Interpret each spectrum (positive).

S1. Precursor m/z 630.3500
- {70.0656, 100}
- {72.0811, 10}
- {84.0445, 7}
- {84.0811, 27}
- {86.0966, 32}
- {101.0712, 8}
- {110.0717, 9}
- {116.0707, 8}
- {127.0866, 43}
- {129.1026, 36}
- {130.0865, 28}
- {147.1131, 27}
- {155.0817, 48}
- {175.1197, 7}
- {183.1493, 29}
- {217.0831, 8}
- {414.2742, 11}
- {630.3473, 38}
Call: Ion C27H48N7O10+, likely [M+H]+ of C27H47N7O10; structure open. Likely class: Polypeptides. (p = 0.82). It comes off at 0.6 min.
Peak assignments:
630.3473: C27H48N7O10+ (precursor)
183.1493: C10H19N2O+
175.1197: C6H15N4O2+
155.0817: C7H11N2O2+
147.1131: C6H15N2O2+
130.0865: C6H12NO2+
129.1026: C6H13N2O+
127.0866: C6H11N2O+
116.0707: C5H10NO2+
110.0717: C5H8N3+
101.0712: C4H9N2O+
86.0966: C5H12N+
84.0811: C5H10N+
84.0445: C4H6NO+
72.0811: C4H10N+
70.0656: C4H8N+

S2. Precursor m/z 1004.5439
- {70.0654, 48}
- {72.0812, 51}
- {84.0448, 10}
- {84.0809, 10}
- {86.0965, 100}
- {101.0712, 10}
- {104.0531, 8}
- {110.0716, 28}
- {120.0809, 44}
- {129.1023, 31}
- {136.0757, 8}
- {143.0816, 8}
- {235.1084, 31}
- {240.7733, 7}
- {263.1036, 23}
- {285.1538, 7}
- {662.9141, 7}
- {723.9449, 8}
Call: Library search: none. No confident formula. Fragments with one fitting formula: 143.0816 C6H11N2O2+, 129.1023 C6H13N2O+, 120.0809 C8H10N+, 110.0716 C5H8N3+, 101.0712 C4H9N2O+, 86.0965 C5H12N+, 84.0809 C5H10N+, 84.0448 C4H6NO+, 72.0812 C4H10N+, 70.0654 C4H8N+. It comes off at 3.6 min.

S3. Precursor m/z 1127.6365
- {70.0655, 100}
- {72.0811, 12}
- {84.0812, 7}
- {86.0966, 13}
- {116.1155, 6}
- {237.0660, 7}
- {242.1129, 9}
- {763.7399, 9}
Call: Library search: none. No confident formula. Fragments with one fitting formula: 86.0966 C5H12N+, 84.0812 C5H10N+, 72.0811 C4H10N+, 70.0655 C4H8N+. It comes off at 2.9 min.

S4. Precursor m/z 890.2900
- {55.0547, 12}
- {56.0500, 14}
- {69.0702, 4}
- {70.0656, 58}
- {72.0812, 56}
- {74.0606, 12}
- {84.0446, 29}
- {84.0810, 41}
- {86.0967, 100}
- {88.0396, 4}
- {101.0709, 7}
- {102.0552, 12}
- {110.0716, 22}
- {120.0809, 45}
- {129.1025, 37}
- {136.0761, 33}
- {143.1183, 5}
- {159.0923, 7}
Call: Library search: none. No confident formula. Fragments with one fitting formula: 159.0923 C10H11N2+, 136.0761 C8H10NO+, 129.1025 C6H13N2O+, 120.0809 C8H10N+, 102.0552 C4H8NO2+, 101.0709 C4H9N2O+, 86.0967 C5H12N+, 84.0810 C5H10N+, 84.0446 C4H6NO+, 74.0606 C3H8NO+, 72.0812 C4H10N+, 70.0656 C4H8N+, 56.0500 C3H6N+, 55.0547 C4H7+. It comes off at 5.3 min.

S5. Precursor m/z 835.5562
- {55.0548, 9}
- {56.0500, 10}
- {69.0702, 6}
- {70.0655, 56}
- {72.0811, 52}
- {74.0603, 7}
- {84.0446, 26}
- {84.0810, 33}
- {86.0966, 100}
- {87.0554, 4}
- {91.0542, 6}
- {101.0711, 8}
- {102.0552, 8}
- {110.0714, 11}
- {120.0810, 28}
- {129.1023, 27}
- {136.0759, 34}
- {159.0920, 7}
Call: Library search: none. No confident formula. Fragments with one fitting formula: 159.0920 C10H11N2+, 136.0759 C8H10NO+, 129.1023 C6H13N2O+, 120.0810 C8H10N+, 110.0714 C5H8N3+, 102.0552 C4H8NO2+, 101.0711 C4H9N2O+, 91.0542 C7H7+, 86.0966 C5H12N+, 84.0810 C5H10N+, 84.0446 C4H6NO+, 74.0603 C3H8NO+, 72.0811 C4H10N+, 70.0655 C4H8N+, 69.0702 C5H9+, 56.0500 C3H6N+, 55.0548 C4H7+. It comes off at 4.8 min.

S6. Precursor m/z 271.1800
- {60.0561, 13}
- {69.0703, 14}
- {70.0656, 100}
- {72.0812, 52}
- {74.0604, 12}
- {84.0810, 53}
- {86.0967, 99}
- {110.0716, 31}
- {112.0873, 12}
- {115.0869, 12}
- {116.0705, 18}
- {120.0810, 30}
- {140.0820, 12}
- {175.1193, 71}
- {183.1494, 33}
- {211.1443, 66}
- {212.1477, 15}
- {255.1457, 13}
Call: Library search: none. No confident formula. Fragments with one fitting formula: 120.0810 C8H10N+, 115.0869 C5H11N2O+, 86.0967 C5H12N+, 84.0810 C5H10N+, 74.0604 C3H8NO+, 72.0812 C4H10N+, 70.0656 C4H8N+, 69.0703 C5H9+. It comes off at 0.6 min.

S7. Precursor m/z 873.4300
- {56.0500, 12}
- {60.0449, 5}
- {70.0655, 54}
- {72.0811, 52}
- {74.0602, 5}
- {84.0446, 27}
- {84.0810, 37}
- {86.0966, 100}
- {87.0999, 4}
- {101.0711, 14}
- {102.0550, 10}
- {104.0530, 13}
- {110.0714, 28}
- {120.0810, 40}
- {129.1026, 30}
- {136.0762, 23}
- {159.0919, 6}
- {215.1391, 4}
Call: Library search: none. No confident formula. Fragments with one fitting formula: 159.0919 C10H11N2+, 136.0762 C8H10NO+, 129.1026 C6H13N2O+, 120.0810 C8H10N+, 110.0714 C5H8N3+, 102.0550 C4H8NO2+, 101.0711 C4H9N2O+, 86.0966 C5H12N+, 84.0810 C5H10N+, 84.0446 C4H6NO+, 72.0811 C4H10N+, 70.0655 C4H8N+, 56.0500 C3H6N+. It comes off at 4.0 min.

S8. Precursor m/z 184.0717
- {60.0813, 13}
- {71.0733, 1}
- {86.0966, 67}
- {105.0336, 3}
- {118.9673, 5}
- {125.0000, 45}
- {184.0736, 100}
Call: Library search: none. No confident formula. Fragments with one fitting formula: 86.0966 C5H12N+, 60.0813 C3H10N+. It comes off at 6.0 min.

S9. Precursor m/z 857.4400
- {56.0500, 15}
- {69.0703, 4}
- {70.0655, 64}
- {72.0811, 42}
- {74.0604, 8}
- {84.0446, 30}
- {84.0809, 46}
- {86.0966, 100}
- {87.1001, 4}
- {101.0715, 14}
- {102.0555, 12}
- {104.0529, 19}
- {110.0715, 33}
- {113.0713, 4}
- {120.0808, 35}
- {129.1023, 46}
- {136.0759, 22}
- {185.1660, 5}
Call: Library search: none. No confident formula. Fragments with one fitting formula: 136.0759 C8H10NO+, 129.1023 C6H13N2O+, 120.0808 C8H10N+, 110.0715 C5H8N3+, 102.0555 C4H8NO2+, 101.0715 C4H9N2O+, 86.0966 C5H12N+, 84.0809 C5H10N+, 84.0446 C4H6NO+, 74.0604 C3H8NO+, 72.0811 C4H10N+, 70.0655 C4H8N+, 56.0500 C3H6N+. It comes off at 4.0 min.

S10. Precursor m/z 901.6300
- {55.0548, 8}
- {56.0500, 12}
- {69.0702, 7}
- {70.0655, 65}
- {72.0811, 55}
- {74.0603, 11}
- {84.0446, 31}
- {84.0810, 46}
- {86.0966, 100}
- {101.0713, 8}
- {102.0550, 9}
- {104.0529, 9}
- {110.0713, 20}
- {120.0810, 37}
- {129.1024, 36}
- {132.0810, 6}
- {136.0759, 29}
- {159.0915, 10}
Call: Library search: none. No confident formula. Fragments with one fitting formula: 159.0915 C10H11N2+, 136.0759 C8H10NO+, 132.0810 C9H10N+, 129.1024 C6H13N2O+, 120.0810 C8H10N+, 110.0713 C5H8N3+, 102.0550 C4H8NO2+, 101.0713 C4H9N2O+, 86.0966 C5H12N+, 84.0810 C5H10N+, 84.0446 C4H6NO+, 74.0603 C3H8NO+, 72.0811 C4H10N+, 70.0655 C4H8N+, 69.0702 C5H9+, 56.0500 C3H6N+, 55.0548 C4H7+. It comes off at 5.0 min.

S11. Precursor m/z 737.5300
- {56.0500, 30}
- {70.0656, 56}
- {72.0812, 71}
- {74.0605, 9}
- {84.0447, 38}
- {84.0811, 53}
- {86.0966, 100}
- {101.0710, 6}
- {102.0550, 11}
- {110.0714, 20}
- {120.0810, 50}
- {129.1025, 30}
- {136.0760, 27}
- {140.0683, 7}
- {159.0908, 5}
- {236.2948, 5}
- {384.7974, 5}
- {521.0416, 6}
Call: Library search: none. Tentative formulas, best first: C41H73N2O9+ (78% of fragment height). Fragments with one fitting formula: 136.0760 C8H10NO+, 129.1025 C6H13N2O+, 120.0810 C8H10N+, 110.0714 C5H8N3+, 102.0550 C4H8NO2+, 101.0710 C4H9N2O+, 86.0966 C5H12N+, 84.0811 C5H10N+, 84.0447 C4H6NO+, 74.0605 C3H8NO+, 72.0812 C4H10N+, 70.0656 C4H8N+, 56.0500 C3H6N+. It comes off at 5.5 min.

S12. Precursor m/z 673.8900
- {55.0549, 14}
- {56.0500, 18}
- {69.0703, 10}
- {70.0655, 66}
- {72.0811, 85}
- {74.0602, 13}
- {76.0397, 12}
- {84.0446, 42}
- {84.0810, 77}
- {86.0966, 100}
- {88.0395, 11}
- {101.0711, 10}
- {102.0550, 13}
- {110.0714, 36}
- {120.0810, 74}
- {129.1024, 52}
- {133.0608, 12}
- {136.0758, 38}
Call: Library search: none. No confident formula. Fragments with one fitting formula: 136.0758 C8H10NO+, 129.1024 C6H13N2O+, 120.0810 C8H10N+, 110.0714 C5H8N3+, 102.0550 C4H8NO2+, 101.0711 C4H9N2O+, 88.0395 C3H6NO2+, 86.0966 C5H12N+, 84.0810 C5H10N+, 84.0446 C4H6NO+, 76.0397 C2H6NO2+, 74.0602 C3H8NO+, 72.0811 C4H10N+, 70.0655 C4H8N+, 69.0703 C5H9+, 56.0500 C3H6N+, 55.0549 C4H7+. It comes off at 4.7 min.

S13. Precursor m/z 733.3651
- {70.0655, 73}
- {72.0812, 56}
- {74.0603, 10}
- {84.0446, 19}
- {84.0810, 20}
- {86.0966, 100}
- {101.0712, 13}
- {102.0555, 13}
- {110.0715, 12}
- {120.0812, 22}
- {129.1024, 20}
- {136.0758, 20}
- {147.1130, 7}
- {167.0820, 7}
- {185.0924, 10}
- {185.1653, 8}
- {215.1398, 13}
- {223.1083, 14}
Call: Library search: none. No confident formula. Fragments with one fitting formula: 167.0820 C8H11N2O2+, 147.1130 C6H15N2O2+, 136.0758 C8H10NO+, 129.1024 C6H13N2O+, 120.0812 C8H10N+, 110.0715 C5H8N3+, 102.0555 C4H8NO2+, 101.0712 C4H9N2O+, 86.0966 C5H12N+, 84.0810 C5H10N+, 84.0446 C4H6NO+, 74.0603 C3H8NO+, 72.0812 C4H10N+, 70.0655 C4H8N+. It comes off at 3.5 min.

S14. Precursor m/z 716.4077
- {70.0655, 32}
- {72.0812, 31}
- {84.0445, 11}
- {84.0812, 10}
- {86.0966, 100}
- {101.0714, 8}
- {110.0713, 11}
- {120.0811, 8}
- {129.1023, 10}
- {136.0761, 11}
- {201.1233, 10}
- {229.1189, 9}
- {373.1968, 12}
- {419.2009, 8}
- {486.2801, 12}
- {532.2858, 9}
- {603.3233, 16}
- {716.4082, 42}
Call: Ion C32H55N9NaO8+, likely [M+Na]+ of C32H55N9O8; structure open. This ion alone may not settle the call. (p = 0.84). It comes off at 3.1 min.
Peak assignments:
716.4082: C32H55N9NaO8+ (precursor)
201.1233: C9H17N2O3+
136.0761: C8H10NO+
129.1023: C6H13N2O+
120.0811: C8H10N+
110.0713: C5H8N3+
101.0714: C4H9N2O+
86.0966: C5H12N+
84.0812: C5H10N+
84.0445: C4H6NO+
72.0812: C4H10N+
70.0655: C4H8N+

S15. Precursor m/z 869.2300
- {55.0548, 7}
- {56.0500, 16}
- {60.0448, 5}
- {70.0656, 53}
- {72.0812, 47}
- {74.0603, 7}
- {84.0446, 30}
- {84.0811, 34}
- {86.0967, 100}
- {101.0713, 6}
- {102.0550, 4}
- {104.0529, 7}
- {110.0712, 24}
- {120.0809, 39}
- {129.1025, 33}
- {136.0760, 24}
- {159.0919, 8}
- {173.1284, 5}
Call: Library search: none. No confident formula. Fragments with one fitting formula: 159.0919 C10H11N2+, 136.0760 C8H10NO+, 129.1025 C6H13N2O+, 120.0809 C8H10N+, 110.0712 C5H8N3+, 101.0713 C4H9N2O+, 86.0967 C5H12N+, 84.0811 C5H10N+, 84.0446 C4H6NO+, 74.0603 C3H8NO+, 72.0812 C4H10N+, 70.0656 C4H8N+, 60.0448 C2H6NO+, 56.0500 C3H6N+, 55.0548 C4H7+. It comes off at 5.5 min.

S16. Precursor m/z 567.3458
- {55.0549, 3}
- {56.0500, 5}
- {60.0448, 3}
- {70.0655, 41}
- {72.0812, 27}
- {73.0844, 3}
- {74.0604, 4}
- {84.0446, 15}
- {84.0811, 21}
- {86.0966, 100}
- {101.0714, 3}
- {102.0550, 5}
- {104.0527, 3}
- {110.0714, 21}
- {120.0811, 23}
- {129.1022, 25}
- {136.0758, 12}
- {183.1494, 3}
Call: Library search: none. No confident formula. Fragments with one fitting formula: 136.0758 C8H10NO+, 120.0811 C8H10N+, 110.0714 C5H8N3+, 102.0550 C4H8NO2+, 86.0966 C5H12N+, 84.0811 C5H10N+, 84.0446 C4H6NO+, 72.0812 C4H10N+, 70.0655 C4H8N+, 56.0500 C3H6N+. It comes off at 3.8 min.

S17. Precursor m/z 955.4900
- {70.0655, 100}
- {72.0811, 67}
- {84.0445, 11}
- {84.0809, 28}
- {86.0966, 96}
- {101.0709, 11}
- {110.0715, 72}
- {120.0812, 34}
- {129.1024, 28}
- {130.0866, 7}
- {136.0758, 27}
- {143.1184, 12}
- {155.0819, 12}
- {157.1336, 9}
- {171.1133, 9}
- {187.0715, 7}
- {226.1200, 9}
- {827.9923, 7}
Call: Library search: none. No confident formula. Fragments with one fitting formula: 171.1133 C8H15N2O2+, 155.0819 C7H11N2O2+, 143.1184 C7H15N2O+, 136.0758 C8H10NO+, 130.0866 C6H12NO2+, 129.1024 C6H13N2O+, 120.0812 C8H10N+, 110.0715 C5H8N3+, 101.0709 C4H9N2O+, 86.0966 C5H12N+, 84.0809 C5H10N+, 84.0445 C4H6NO+, 72.0811 C4H10N+, 70.0655 C4H8N+. It comes off at 3.8 min.

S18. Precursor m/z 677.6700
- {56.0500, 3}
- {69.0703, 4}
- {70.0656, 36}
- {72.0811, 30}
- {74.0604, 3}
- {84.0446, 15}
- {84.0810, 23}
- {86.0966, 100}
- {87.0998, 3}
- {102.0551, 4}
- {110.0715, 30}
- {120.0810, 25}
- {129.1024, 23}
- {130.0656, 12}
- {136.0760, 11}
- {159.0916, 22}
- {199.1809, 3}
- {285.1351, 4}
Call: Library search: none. No confident formula. Fragments with one fitting formula: 159.0916 C10H11N2+, 136.0760 C8H10NO+, 130.0656 C9H8N+, 129.1024 C6H13N2O+, 120.0810 C8H10N+, 110.0715 C5H8N3+, 86.0966 C5H12N+, 84.0810 C5H10N+, 84.0446 C4H6NO+, 72.0811 C4H10N+, 70.0656 C4H8N+. It comes off at 4.2 min.

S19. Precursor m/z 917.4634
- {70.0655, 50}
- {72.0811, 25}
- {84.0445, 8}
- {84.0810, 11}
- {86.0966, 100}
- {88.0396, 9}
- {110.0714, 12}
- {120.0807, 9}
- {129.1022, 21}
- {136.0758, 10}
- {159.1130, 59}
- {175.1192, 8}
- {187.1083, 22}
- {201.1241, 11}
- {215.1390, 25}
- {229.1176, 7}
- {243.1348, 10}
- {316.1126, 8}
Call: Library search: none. No confident formula. Fragments with one fitting formula: 159.1130 C7H15N2O2+, 136.0758 C8H10NO+, 120.0807 C8H10N+, 110.0714 C5H8N3+, 88.0396 C3H6NO2+, 86.0966 C5H12N+, 84.0810 C5H10N+, 84.0445 C4H6NO+, 72.0811 C4H10N+, 70.0655 C4H8N+. It comes off at 3.0 min.

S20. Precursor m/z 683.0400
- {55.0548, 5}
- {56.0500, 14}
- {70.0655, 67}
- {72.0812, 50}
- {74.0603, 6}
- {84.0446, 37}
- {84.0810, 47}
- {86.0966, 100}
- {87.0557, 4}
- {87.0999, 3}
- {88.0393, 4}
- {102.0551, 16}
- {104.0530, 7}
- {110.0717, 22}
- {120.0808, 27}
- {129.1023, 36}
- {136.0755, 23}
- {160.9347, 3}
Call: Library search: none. No confident formula. Fragments with one fitting formula: 129.1023 C6H13N2O+, 120.0808 C8H10N+, 102.0551 C4H8NO2+, 86.0966 C5H12N+, 84.0810 C5H10N+, 84.0446 C4H6NO+, 74.0603 C3H8NO+, 72.0812 C4H10N+, 70.0655 C4H8N+, 56.0500 C3H6N+. It comes off at 4.2 min.

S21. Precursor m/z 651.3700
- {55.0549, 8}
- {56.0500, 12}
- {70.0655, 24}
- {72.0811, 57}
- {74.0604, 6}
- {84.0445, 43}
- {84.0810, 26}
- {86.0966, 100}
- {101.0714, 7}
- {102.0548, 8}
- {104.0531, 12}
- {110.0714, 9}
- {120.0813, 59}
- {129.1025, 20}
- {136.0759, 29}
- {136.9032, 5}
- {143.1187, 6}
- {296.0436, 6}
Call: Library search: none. No confident formula. Fragments with one fitting formula: 143.1187 C7H15N2O+, 136.0759 C8H10NO+, 129.1025 C6H13N2O+, 120.0813 C8H10N+, 110.0714 C5H8N3+, 102.0548 C4H8NO2+, 101.0714 C4H9N2O+, 86.0966 C5H12N+, 84.0810 C5H10N+, 84.0445 C4H6NO+, 74.0604 C3H8NO+, 72.0811 C4H10N+, 70.0655 C4H8N+, 56.0500 C3H6N+, 55.0549 C4H7+. It comes off at 5.6 min.

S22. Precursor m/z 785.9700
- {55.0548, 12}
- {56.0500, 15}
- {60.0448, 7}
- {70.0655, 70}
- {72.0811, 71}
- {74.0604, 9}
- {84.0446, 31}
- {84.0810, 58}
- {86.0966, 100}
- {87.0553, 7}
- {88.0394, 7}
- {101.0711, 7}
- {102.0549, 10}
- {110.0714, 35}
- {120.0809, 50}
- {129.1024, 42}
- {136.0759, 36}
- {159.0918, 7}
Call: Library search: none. No confident formula. Fragments with one fitting formula: 159.0918 C10H11N2+, 136.0759 C8H10NO+, 129.1024 C6H13N2O+, 120.0809 C8H10N+, 110.0714 C5H8N3+, 102.0549 C4H8NO2+, 101.0711 C4H9N2O+, 88.0394 C3H6NO2+, 87.0553 C3H7N2O+, 86.0966 C5H12N+, 84.0810 C5H10N+, 84.0446 C4H6NO+, 74.0604 C3H8NO+, 72.0811 C4H10N+, 70.0655 C4H8N+, 60.0448 C2H6NO+, 56.0500 C3H6N+, 55.0548 C4H7+. It comes off at 4.8 min.

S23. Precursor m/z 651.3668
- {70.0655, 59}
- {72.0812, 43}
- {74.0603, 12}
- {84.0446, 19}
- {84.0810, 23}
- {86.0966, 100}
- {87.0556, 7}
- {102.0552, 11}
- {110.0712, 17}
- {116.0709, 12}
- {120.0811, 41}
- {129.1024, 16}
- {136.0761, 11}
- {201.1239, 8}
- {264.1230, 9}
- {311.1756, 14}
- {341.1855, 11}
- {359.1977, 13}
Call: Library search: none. No confident formula. Fragments with one fitting formula: 136.0761 C8H10NO+, 129.1024 C6H13N2O+, 120.0811 C8H10N+, 116.0709 C5H10NO2+, 110.0712 C5H8N3+, 102.0552 C4H8NO2+, 87.0556 C3H7N2O+, 86.0966 C5H12N+, 84.0810 C5H10N+, 84.0446 C4H6NO+, 74.0603 C3H8NO+, 72.0812 C4H10N+, 70.0655 C4H8N+. It comes off at 3.5 min.

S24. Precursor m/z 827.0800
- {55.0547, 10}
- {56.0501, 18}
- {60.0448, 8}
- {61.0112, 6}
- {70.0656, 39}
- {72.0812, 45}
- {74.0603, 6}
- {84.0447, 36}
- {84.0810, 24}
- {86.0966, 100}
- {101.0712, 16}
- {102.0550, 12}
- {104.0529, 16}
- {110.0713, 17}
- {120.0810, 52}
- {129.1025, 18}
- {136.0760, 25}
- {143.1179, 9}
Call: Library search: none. No confident formula. Fragments with one fitting formula: 136.0760 C8H10NO+, 129.1025 C6H13N2O+, 120.0810 C8H10N+, 110.0713 C5H8N3+, 102.0550 C4H8NO2+, 101.0712 C4H9N2O+, 86.0966 C5H12N+, 84.0810 C5H10N+, 84.0447 C4H6NO+, 74.0603 C3H8NO+, 72.0812 C4H10N+, 70.0656 C4H8N+, 60.0448 C2H6NO+, 56.0501 C3H6N+, 55.0547 C4H7+. It comes off at 5.3 min.

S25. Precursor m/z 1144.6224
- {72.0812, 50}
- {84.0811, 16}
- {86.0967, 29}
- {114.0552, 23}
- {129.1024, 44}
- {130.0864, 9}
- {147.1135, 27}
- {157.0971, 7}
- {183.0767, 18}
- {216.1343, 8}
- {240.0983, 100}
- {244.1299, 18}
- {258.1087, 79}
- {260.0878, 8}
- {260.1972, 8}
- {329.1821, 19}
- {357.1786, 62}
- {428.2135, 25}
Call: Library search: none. No confident formula. Fragments with one fitting formula: 147.1135 C6H15N2O2+, 130.0864 C6H12NO2+, 129.1024 C6H13N2O+, 114.0552 C5H8NO2+, 86.0967 C5H12N+, 84.0811 C5H10N+, 72.0812 C4H10N+. It comes off at 2.9 min.

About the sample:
Species: Mus musculus
Acquired on: Q Exactive
Study design: Mice received a single intraperitoneal dose of ampicillin, vancomycin or PBS control, and gut and other organ samples were collected 1 or 6 days later. The study examines how antibiotics alter the metabolome across body sites. These plates cover gut samples.
This injection: extract: methanol-water (1:1); material: caecum; method: reverse phase C18, positive ESI, Q Exactive
Title: ABX 3D Mouse Plates 1-16
Tags: 3DMouse
